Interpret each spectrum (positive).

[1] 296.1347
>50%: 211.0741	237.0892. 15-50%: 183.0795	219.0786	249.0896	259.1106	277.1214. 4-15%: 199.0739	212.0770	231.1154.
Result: Reads as calcium adduct ion (CaC10H26NO6+). Retention time: 251 s.

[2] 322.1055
>50%: 276.1015 [C18H14NO2+ loss of CH2O2]	293.1051	304.0957 [C19H14NO3+ loss of H2O]	322.1051 [precursor]. 15-50%: 294.1086. 4-15%: 258.0912 [C18H12NO+ loss of CH2O2 + H2O]	275.0909	277.1036	286.0852 [C19H12NO2+ loss of 2 H2O]	305.0994.
Result: Best ion formula, uncertain: C19H16NO4+. Retention time: 241 s.

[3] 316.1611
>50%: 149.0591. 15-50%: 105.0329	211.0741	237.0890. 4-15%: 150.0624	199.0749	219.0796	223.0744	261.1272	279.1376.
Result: Likely Platyphyllonol, O=C(CCc1ccc(O)cc1)CC(O)CCc1ccc(O)cc1 or a close isomer (C19H22O4, [M+H]+). What was isolated is the M+1 isotope of that ion. Retention time: 219 s.

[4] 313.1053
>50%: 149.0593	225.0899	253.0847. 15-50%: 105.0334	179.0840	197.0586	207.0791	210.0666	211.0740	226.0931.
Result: Losses from the precursor: C2H4O2 to 253.0847. Tentative formulas, best first: C10H21N2O7S+ 0.33. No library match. Retention time: 237 s.

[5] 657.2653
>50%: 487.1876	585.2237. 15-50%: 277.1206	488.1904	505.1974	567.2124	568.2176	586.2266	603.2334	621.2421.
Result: Losses from the precursor: 2 H2O to 621.2421, 3 H2O to 603.2334. Tentative formulas, best first: C33H41N2O12+ 0.22. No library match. Retention time: 246 s.

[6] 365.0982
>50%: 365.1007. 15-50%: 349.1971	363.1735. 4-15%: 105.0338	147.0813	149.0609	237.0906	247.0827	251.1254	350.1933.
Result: The ion is C19H18NaO6+. Another ion of the same compound would help confirm this. Retention time: 226 s.

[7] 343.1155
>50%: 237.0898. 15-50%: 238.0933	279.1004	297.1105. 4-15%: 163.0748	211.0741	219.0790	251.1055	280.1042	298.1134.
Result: Likely metal adduct ion. Retention time: 226 s.

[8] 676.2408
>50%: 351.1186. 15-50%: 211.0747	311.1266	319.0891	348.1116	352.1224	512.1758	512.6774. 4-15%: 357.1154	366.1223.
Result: Tentative formulas, best first: C36H38NO12+ 0.10. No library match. Retention time: 217 s.

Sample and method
Species: Homo sapiens
MS platform: maXis
Preparation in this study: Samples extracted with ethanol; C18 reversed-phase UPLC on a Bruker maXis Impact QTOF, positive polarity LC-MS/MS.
Material: oral cavity swab
Method: C18 RP-UPLC maXis Impact positive mode
Clinical group: healthy late preterm infant
